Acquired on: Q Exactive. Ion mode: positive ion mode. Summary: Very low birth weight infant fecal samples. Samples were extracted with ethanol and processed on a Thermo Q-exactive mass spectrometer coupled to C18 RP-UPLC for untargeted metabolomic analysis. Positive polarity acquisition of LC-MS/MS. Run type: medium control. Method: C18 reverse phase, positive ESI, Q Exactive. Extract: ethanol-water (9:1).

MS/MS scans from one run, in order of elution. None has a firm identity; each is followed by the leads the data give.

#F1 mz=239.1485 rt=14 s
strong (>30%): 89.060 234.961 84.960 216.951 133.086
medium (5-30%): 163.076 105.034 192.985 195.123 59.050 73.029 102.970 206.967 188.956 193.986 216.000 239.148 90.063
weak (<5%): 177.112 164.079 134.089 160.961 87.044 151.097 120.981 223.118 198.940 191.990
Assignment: Tentatively pentaethylene glycol, OCCOCCOCCOCCOCCO (C10H22O6, [M+H]+). (p = 0.53).
Assigned peaks: 239.148: C10H23O6+ precursor | 195.123: C8H19O5+ loss of C2H4O | 177.112: C8H17O4+ loss of C2H6O2 | 133.086: C6H13O3+ | 105.034: C7H5O+ | 89.060: C4H9O2+ | 73.029: C3H5O2+ | 59.050: C3H7O+
Candidates for C10H22O6 [M+H]+, with the chance of each: pentaethylene glycol, OCCOCCOCCOCCOCCO, p=53% | other, p=47%

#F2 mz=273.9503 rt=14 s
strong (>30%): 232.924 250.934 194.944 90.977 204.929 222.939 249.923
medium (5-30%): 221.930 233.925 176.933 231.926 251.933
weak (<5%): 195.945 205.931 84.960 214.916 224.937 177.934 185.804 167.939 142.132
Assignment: Likely inorganic or metal-containing ion. (p = 0.80)

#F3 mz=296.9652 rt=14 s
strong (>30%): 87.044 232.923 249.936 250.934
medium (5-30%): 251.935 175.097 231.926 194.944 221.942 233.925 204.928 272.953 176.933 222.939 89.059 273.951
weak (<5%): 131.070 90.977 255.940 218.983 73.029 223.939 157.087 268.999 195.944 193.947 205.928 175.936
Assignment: Likely inorganic or metal-containing ion. (p = 0.80)

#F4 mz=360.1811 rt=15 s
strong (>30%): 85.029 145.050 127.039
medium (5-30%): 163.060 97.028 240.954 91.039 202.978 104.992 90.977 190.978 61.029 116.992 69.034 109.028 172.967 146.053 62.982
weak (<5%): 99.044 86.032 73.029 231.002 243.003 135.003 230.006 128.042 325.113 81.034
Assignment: Tentatively Di(propylene glycol) dibenzoate, CC(COCC(C)OC(=O)c1ccccc1)OC(=O)c1ccccc1 or a related isomer (C20H22O5, [M+NH4]+). Likely class: Benzene and substituted derivatives. A better scan would help confirm this. (p = 0.61).
Assigned peaks: 163.060: C6H11O5+ | 145.050: C6H9O4+ | 127.039: C6H7O3+ | 109.028: C6H5O2+ | 99.044: C5H7O2+ | 97.028: C5H5O2+ | 91.039: C3H7O3+ | 85.029: C4H5O2+ | 73.029: C3H5O2+ | 69.034: C4H5O+ | 61.029: C2H5O2+
Candidates for C20H22O5 [M+NH4]+, with the chance of each: Di(propylene glycol) dibenzoate, CC(COCC(C)OC(=O)c1ccccc1)OC(=O)c1ccccc1, p=29% | 2-(2-benzoyloxypropoxy)propyl benzoate, CC(COC(=O)c1ccccc1)OCC(C)OC(=O)c1ccccc1, p=15% | 2-(1-benzoyloxypropan-2-yloxy)propyl benzoate, CC(COC(=O)c1ccccc1)OC(C)COC(=O)c1ccccc1, p=8% | 3-(3-benzoyloxypropoxy)propyl benzoate, O=C(OCCCOCCCOC(=O)c1ccccc1)c1ccccc1, p=4% | other, p=44%

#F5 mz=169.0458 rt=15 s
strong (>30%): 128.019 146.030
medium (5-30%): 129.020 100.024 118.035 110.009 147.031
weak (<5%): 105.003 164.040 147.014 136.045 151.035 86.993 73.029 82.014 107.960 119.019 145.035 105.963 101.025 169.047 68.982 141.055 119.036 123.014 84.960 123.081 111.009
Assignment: Probably not a sample metabolite as such: magnesium adduct ion, MgC5H9N2O3+. A better scan would help confirm this. (p = 0.91)

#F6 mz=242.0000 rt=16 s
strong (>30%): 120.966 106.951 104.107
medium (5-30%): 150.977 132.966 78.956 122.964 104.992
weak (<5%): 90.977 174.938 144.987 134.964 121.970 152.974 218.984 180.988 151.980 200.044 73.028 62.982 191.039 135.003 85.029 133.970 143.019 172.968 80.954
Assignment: Likely inorganic or metal-containing ion. A better scan would help confirm this. (p = 0.75)

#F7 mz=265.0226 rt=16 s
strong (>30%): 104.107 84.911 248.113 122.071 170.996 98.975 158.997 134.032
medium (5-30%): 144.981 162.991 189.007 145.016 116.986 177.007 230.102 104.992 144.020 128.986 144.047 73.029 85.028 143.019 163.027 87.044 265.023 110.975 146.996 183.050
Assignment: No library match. No formula scored well. Fragments with one fitting formula: 87.044 C4H7O2+, 85.028 C4H5O2+, 73.029 C3H5O2+.

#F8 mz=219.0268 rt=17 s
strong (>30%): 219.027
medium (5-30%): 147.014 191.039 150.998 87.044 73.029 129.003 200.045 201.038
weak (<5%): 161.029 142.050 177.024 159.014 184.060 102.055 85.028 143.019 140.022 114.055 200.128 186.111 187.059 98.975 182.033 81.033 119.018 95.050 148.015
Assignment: Tentative composition C6H12KO6+. A better scan would help confirm this.

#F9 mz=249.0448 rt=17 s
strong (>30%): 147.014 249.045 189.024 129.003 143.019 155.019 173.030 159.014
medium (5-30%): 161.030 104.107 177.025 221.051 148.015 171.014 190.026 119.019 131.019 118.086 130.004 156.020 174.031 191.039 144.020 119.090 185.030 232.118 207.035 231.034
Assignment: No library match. No formula scored well. Neutral losses: CO to 221.051, C2H4O2 to 189.024.

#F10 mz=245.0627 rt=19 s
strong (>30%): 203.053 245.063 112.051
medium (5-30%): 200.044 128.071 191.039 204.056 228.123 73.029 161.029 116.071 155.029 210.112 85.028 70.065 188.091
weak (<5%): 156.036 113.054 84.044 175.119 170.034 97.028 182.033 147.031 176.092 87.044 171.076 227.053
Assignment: Likely formula C8H14O7 ([M+Na]+, ion C8H14NaO7+). A better scan would help confirm this. (p = 0.80).
Assigned peaks: 245.063: C8H14NaO7+ precursor | 203.053: C6H12NaO6+ loss of C2H2O | 85.028: C4H5O2+ | 73.029: C3H5O2+

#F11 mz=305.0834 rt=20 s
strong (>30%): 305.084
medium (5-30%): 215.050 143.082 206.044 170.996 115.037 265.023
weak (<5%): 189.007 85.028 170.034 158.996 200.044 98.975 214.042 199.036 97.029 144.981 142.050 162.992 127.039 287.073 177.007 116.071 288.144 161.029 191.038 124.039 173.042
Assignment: Tentative composition C10H18NaO9+. A better scan would help confirm this.

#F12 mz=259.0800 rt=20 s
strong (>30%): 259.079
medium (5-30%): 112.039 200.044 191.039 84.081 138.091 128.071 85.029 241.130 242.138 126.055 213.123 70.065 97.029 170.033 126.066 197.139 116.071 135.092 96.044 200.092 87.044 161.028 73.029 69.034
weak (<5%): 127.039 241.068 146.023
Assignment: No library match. No formula scored well. Fragments with one fitting formula: 135.092 C8H11N2+, 127.039 C6H7O3+, 116.071 C5H10NO2+, 112.039 C5H6NO2+, 87.044 C4H7O2+, 85.029 C4H5O2+, 84.081 C5H10N+, 73.029 C3H5O2+, 70.065 C4H8N+, 69.034 C4H5O+. Commonly read as 84.081 (lysine or pipecolate immonium), 70.065 (proline immonium), though other structures fit.

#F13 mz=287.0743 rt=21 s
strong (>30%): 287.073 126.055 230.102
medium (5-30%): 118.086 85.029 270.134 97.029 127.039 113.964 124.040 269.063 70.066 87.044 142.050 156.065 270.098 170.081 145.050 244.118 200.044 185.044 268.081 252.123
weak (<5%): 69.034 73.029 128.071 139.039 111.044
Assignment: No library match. No formula scored well. Neutral losses: H2O to 269.063. Fragments with one fitting formula: 142.050 C6H8NO3+, 87.044 C4H7O2+, 85.029 C4H5O2+, 73.029 C3H5O2+, 70.066 C4H8N+, 69.034 C4H5O+. Commonly read as 70.066 (proline immonium), though other structures fit.

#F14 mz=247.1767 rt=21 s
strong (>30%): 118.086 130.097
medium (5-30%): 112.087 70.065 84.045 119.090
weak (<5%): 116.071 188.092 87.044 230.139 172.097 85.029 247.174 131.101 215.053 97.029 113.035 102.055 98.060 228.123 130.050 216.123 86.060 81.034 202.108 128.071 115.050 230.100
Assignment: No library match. Formula candidates: C10H23N4O3+ 0.18. Fragments with one fitting formula: 118.086 C5H12NO2+, 84.045 C4H6NO+, 70.065 C4H8N+.

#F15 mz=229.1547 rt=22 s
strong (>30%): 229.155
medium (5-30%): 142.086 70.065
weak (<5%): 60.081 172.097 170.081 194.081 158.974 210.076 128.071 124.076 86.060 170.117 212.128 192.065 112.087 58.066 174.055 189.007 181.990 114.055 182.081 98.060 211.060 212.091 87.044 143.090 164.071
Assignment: Likely formula C11H20N2O3 ([M+H]+, ion C11H21N2O3+). (p = 0.83).
Assigned peaks: 229.155: C11H21N2O3+ precursor | 212.128: C11H18NO3+ loss of NH3 | 172.097: C8H14NO3+ loss of C3H7N | 170.117: C9H16NO2+ loss of C2H5NO | 170.081: C8H12NO3+ loss of C3H9N | 142.086: C7H12NO2+ loss of C4H9NO | 128.071: C6H10NO2+ | 124.076: C7H10NO+ | 114.055: C5H8NO2+ | 98.060: C5H8NO+ | 87.044: C4H7O2+ | 86.060: C4H8NO+ | 70.065: C4H8N+ | 60.081: C3H10N+ | 58.066: C3H8N+

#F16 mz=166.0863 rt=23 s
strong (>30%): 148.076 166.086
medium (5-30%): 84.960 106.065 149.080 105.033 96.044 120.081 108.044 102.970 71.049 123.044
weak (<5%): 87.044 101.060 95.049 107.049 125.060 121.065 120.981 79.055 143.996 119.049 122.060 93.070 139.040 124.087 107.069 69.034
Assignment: Likely formula C9H11NO2 ([M+H]+, ion C9H12NO2+). (p = 0.79).
Assigned peaks: 166.086: C9H12NO2+ precursor | 148.076: C9H10NO+ loss of H2O | 123.044: C7H7O2+ loss of C2H5N | 120.081: C8H10N+ loss of CH2O2 | 108.044: C6H6NO+ loss of C3H6O | 106.065: C7H8N+ loss of C2H4O2 | 105.033: C7H5O+ loss of C2H7NO | 96.044: C5H6NO+ loss of C4H6O | 87.044: C4H7O2+ loss of C5H5N | 71.049: C4H7O+ loss of C5H5NO

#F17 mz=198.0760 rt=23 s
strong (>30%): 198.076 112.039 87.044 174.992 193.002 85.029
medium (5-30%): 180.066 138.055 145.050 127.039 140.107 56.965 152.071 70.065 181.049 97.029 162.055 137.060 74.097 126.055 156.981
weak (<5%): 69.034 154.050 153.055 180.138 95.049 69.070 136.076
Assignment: Probably not a sample metabolite as such: calcium adduct ion, CaC3H16N3O4+. (p = 0.56)

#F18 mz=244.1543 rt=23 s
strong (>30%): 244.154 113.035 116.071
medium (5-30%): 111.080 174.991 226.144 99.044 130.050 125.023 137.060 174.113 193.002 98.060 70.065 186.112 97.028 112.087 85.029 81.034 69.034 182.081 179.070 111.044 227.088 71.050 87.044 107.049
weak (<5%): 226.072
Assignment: Composition C12H22NO4+; not identified further. (p = 0.99).
Assigned peaks: 244.154: C12H22NO4+ precursor | 226.144: C12H20NO3+ loss of H2O | 186.112: C9H16NO3+ loss of C3H6O | 182.081: C9H12NO3+ loss of C3H10O | 174.113: C8H16NO3+ loss of C4H6O | 130.050: C5H8NO3+ | 125.023: C6H5O3+ | 116.071: C5H10NO2+ | 111.080: C7H11O+ | 111.044: C6H7O2+ | 107.049: C7H7O+ | 99.044: C5H7O2+ | 98.060: C5H8NO+ | 97.028: C5H5O2+ | 87.044: C4H7O2+ | 85.029: C4H5O2+ | 81.034: C5H5O+ | 71.050: C4H7O+ | 70.065: C4H8N+ | 69.034: C4H5O+

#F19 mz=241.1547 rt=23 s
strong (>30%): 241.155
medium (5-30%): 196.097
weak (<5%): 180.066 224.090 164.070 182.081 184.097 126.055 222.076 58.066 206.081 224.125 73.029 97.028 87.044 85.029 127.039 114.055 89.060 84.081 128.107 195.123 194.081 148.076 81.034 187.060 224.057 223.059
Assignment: Tentative composition C12H21N2O3+. (p = 0.83).
Assigned peaks: 241.155: C12H21N2O3+ precursor | 196.097: C10H14NO3+ loss of C2H7N | 184.097: C9H14NO3+ loss of C3H7N | 182.081: C9H12NO3+ loss of C3H9N | 164.070: C9H10NO2+ loss of C3H11NO | 148.076: C9H10NO+ loss of C3H11NO2 | 128.107: C7H14NO+ | 127.039: C6H7O3+ | 126.055: C6H8NO2+ | 114.055: C5H8NO2+ | 97.028: C5H5O2+ | 87.044: C4H7O2+ | 85.029: C4H5O2+ | 84.081: C5H10N+ | 81.034: C5H5O+ | 73.029: C3H5O2+ | 58.066: C3H8N+
